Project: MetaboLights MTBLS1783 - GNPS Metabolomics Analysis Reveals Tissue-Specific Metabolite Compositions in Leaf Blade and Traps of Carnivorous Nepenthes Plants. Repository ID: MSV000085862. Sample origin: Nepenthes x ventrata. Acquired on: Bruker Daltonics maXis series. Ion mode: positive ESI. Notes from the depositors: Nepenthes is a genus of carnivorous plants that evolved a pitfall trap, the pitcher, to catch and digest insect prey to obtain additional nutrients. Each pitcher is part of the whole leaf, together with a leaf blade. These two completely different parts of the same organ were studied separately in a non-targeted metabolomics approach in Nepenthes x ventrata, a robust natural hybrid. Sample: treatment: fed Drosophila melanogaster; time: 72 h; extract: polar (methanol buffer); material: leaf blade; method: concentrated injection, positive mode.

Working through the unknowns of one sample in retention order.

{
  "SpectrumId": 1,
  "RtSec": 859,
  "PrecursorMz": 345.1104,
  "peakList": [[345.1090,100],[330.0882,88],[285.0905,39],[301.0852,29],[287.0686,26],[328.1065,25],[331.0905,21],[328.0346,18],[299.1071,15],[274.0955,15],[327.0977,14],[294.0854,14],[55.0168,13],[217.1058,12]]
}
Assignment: Best ion formula, uncertain: C22H17O4+.

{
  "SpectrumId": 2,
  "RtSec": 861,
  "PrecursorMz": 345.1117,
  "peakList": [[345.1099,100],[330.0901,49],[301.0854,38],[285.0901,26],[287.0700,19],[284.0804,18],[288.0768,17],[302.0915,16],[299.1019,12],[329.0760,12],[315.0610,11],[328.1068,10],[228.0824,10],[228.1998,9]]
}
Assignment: The ion is C22H17O4+. A better scan would help confirm this.

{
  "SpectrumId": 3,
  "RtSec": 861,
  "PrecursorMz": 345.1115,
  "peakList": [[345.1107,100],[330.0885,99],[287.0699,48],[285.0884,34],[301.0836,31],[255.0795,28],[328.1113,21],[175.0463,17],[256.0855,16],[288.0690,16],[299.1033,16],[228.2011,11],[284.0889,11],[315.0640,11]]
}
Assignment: Best ion formula, uncertain: C22H17O4+. Confidence 0.78.
Structure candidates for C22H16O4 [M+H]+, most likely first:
  9-methoxy-1-(4-methoxyphenyl)-4-oxophenalene-2-carbaldehyde, COc1ccc(-c2c(C=O)cc3c4c(ccc(OC)c24)C=CC3=O)cc1 (0.14)
  2-(1,4-dimethoxynaphthalen-2-yl)naphthalene-1,4-dione, COc1cc(C2=CC(=O)c3ccccc3C2=O)c(OC)c2ccccc12 (0.05)
  none of these (0.81)
Peak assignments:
  m/z 255.0795 C19H11O+ (loss of C3H6O3)
  m/z 287.0699 C19H11O3+ (loss of C3H6O)
  m/z 301.0836 C20H13O3+ (loss of C2H4O)
  m/z 315.0640 C20H11O4+ (loss of C2H6)
  m/z 330.0885 C21H14O4+•
  m/z 345.1107 C22H17O4+ precursor

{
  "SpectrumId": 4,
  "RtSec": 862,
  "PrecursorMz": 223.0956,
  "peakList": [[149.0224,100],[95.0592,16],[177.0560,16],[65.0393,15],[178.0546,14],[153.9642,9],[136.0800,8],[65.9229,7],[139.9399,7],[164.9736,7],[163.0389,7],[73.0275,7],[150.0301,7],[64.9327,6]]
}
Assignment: Ion C12H15O4+, likely [M+H]+ of C12H14O4; structure open. Confidence 0.76.
Structure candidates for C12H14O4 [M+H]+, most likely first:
  Diethyl phthalate, CCOC(=O)c1ccccc1C(=O)OCC (0.39)
  Monobutyl phthalate, CCCCOC(=O)c1ccccc1C(=O)O (0.09)
  none of these (0.52)
Peak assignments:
  m/z 65.0393 C5H5+
  m/z 73.0275 C3H5O2+
  m/z 149.0224 C8H5O3+ (loss of C4H10O)
  m/z 163.0389 C9H7O3+ (loss of C3H8O)

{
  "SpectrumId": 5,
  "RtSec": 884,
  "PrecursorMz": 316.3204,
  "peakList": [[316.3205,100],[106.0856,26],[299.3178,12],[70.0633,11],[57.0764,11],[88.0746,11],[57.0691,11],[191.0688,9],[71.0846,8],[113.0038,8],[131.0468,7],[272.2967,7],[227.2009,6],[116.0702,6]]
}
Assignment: Best ion formula, uncertain: C19H42NO2+.

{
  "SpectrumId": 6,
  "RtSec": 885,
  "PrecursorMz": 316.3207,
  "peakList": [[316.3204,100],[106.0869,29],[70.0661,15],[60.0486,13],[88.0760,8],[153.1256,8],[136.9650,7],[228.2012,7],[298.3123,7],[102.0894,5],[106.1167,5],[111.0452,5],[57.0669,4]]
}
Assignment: Ion C19H42NO2+, likely [M+H]+ of C19H41NO2; structure open.

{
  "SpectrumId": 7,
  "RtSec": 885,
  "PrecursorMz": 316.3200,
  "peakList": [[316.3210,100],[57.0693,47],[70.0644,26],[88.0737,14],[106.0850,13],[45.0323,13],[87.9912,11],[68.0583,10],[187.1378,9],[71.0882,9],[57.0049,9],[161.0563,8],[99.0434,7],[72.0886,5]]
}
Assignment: Best ion formula, uncertain: C19H42NO2+. A better scan would help confirm this.

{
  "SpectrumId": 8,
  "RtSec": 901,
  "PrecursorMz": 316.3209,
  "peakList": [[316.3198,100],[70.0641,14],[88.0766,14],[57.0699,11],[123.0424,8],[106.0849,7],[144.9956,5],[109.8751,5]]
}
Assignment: The ion is C19H42NO2+. A better scan would help confirm this.

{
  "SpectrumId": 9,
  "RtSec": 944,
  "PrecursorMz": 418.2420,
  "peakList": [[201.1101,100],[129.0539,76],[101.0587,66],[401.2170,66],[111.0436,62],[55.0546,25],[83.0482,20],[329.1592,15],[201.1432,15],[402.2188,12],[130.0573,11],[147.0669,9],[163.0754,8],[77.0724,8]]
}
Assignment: The ion is C20H36NO8+. Confidence 1.00.
Peak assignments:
  m/z 55.0546 C4H7+
  m/z 83.0482 C5H7O+
  m/z 101.0587 C5H9O2+
  m/z 111.0436 C6H7O2+
  m/z 129.0539 C6H9O3+
  m/z 163.0754 C10H11O2+
  m/z 329.1592 C16H25O7+ (loss of C4H11NO)
  m/z 401.2170 C20H33O8+ (loss of NH3)

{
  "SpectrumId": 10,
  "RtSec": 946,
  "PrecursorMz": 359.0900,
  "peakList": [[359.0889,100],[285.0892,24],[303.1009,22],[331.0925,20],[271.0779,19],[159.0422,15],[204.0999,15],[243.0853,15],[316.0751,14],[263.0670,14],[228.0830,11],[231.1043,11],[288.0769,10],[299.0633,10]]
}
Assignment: Best ion formula, uncertain: C22H15O5+. A better scan would help confirm this.

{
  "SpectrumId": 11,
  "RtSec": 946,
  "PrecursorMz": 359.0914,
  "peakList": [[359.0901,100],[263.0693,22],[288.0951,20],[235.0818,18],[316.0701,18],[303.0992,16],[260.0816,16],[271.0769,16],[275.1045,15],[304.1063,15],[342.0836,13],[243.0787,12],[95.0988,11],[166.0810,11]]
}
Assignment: Best ion formula, uncertain: C22H15O5+. A better scan would help confirm this.

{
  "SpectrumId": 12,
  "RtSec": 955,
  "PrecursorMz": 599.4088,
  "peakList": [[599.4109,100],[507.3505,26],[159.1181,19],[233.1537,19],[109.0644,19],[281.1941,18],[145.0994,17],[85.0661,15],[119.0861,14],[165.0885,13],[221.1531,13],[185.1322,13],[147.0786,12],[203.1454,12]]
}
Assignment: By mass alone: 119.0861 C9H11+. No formula scored well. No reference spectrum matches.

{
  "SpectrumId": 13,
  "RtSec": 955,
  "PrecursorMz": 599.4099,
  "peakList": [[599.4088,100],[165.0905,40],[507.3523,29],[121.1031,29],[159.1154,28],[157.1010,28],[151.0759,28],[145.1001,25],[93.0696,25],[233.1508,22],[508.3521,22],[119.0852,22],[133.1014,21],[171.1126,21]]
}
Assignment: By mass alone: 157.1010 C12H13+, 151.0759 C9H11O2+, 145.1001 C11H13+, 133.1014 C10H13+, 119.0852 C9H11+, 93.0696 C7H9+. No formula scored well. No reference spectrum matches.

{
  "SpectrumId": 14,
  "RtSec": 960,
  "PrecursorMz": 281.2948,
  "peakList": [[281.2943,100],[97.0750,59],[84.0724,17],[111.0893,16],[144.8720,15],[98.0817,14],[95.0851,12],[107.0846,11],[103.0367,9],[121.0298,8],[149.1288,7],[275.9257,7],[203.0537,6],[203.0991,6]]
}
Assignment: The ion is C18H37N2+. A better scan would help confirm this.

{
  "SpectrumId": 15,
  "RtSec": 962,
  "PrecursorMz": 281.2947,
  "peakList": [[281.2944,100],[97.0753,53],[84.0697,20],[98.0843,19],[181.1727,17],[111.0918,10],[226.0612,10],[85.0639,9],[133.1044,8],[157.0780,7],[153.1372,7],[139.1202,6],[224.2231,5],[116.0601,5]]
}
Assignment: By mass alone: 111.0918 C6H11N2+, 97.0753 C5H9N2+. No formula scored well. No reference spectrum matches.

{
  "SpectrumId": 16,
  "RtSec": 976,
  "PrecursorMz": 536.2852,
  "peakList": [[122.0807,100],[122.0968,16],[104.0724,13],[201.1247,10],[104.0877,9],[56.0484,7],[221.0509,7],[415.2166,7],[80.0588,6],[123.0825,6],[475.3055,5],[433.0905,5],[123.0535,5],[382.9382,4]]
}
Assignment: By mass alone: 122.0968 C8H12N+, 122.0807 C4H12NO3+, 56.0484 C3H6N+. No formula scored well. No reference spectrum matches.

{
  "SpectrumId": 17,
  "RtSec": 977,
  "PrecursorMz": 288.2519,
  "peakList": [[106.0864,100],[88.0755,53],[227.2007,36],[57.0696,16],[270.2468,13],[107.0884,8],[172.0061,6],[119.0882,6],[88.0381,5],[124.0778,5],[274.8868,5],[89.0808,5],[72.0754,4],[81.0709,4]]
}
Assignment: Tentatively Lauryl diethanolamide, CCCCCCCCCCCC(=O)N(CCO)CCO or a related isomer (C16H33NO3, [M+H]+). A better scan would help confirm this. Confidence 0.53.
Structure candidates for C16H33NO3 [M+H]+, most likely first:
  Lauryl diethanolamide, CCCCCCCCCCCC(=O)N(CCO)CCO (0.53)
  none of these (0.47)
Peak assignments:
  m/z 57.0696 C4H9+
  m/z 88.0755 C4H10NO+
  m/z 106.0864 C4H12NO2+
  m/z 227.2007 C14H27O2+ (loss of C2H7NO)

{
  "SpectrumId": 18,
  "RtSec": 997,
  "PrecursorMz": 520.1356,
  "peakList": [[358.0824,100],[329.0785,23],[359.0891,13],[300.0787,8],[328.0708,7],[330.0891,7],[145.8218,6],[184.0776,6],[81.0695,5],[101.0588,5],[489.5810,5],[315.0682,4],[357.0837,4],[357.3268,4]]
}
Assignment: Losses from the precursor: C6H10O5 to 358.0824. By mass alone: 81.0695 C6H9+. No formula scored well. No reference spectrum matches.

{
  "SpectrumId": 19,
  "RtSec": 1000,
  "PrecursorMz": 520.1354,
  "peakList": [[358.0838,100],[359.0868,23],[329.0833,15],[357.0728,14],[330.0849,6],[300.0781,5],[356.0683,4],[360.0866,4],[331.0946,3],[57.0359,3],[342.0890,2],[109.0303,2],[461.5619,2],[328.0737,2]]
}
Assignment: Losses from the precursor: C6H10O5 to 358.0838. Ranked ion formulas (unconfirmed): C29H23NNaO7+ (83% of fragment height). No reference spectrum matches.

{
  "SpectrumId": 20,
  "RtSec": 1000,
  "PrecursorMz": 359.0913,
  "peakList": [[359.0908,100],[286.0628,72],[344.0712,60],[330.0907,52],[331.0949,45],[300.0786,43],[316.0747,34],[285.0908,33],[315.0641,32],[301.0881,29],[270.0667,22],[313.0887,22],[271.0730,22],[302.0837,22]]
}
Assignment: Best ion formula, uncertain: C22H15O5+. A better scan would help confirm this.

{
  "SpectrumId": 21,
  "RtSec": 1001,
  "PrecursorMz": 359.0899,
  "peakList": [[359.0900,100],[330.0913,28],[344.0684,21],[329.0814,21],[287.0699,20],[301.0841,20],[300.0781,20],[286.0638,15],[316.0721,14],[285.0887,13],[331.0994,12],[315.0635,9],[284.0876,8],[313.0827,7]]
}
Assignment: Best ion formula, uncertain: C22H15O5+.

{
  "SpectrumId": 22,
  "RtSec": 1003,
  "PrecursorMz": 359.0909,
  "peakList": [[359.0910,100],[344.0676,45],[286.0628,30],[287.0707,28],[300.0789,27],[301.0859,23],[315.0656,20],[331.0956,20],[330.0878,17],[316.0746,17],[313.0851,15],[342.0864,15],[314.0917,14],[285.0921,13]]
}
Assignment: Ion C22H15O5+, likely [M+H]+ of C22H14O5; structure open. Confidence 0.89.
Peak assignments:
  m/z 286.0628 C19H10O3+•
  m/z 287.0707 C19H11O3+ (loss of C3H4O2)
  m/z 300.0789 C20H12O3+•
  m/z 301.0859 C20H13O3+ (loss of C2H2O2)
  m/z 313.0851 C21H13O3+ (loss of CH2O2)
  m/z 314.0917 C21H14O3+•
  m/z 315.0656 C20H11O4+ (loss of C2H4O)
  m/z 330.0878 C21H14O4+•
  m/z 331.0956 C21H15O4+ (loss of CO)
  m/z 342.0864 C22H14O4+•
  m/z 344.0676 C21H12O5+•
  m/z 359.0910 C22H15O5+ precursor

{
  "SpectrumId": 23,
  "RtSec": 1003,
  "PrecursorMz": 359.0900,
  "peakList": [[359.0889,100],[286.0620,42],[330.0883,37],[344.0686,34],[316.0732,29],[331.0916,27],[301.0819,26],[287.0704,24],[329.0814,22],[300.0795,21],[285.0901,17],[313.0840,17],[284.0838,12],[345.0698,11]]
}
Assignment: Ion C22H15O5+, likely [M+H]+ of C22H14O5; structure open. Confidence 0.75.
Peak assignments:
  m/z 284.0838 C20H12O2+•
  m/z 285.0901 C20H13O2+ (loss of C2H2O3)
  m/z 286.0620 C19H10O3+•
  m/z 287.0704 C19H11O3+ (loss of C3H4O2)
  m/z 313.0840 C21H13O3+ (loss of CH2O2)
  m/z 316.0732 C20H12O4+•
  m/z 329.0814 C21H13O4+ (loss of CH2O)
  m/z 330.0883 C21H14O4+•
  m/z 344.0686 C21H12O5+•
  m/z 359.0889 C22H15O5+ precursor

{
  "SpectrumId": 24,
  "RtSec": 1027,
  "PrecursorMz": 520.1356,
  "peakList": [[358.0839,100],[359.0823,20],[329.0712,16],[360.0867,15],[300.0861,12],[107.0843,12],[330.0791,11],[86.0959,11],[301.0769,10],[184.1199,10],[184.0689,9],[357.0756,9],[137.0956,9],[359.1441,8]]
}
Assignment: Losses from the precursor: C6H10O5 to 358.0839. By mass alone: 86.0959 C5H12N+. No formula scored well. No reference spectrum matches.

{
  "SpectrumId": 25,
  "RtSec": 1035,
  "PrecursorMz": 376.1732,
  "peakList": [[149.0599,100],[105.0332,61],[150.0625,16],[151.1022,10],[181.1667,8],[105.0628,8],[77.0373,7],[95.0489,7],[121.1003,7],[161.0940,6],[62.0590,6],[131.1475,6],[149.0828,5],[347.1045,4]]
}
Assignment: By mass alone: 121.1003 C9H13+, 62.0590 C2H8NO+. No formula scored well. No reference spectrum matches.

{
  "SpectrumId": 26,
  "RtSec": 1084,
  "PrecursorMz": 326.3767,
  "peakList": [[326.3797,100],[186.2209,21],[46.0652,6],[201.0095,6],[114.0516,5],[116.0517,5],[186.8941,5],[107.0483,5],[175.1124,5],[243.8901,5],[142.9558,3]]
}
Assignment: By mass alone: 46.0652 C2H8N+. Ranked ion formulas (unconfirmed): C22H48N+ (28% of fragment height). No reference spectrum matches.

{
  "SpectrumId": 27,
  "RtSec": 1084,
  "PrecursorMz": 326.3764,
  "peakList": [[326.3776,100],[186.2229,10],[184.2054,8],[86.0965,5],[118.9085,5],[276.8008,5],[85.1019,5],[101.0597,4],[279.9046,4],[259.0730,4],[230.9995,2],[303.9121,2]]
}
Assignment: The ion is C22H48N+.

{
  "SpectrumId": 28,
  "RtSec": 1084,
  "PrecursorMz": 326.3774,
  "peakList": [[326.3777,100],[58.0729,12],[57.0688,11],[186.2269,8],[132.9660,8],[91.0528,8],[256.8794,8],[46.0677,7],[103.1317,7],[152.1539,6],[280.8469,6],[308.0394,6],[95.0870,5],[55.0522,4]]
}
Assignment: The ion is C22H48N+. A better scan would help confirm this.

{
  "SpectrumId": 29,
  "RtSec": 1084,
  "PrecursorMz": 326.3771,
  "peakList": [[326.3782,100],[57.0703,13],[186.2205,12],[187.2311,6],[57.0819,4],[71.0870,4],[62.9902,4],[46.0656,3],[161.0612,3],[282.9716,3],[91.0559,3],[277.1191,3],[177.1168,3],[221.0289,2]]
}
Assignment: The ion is C22H48N+.
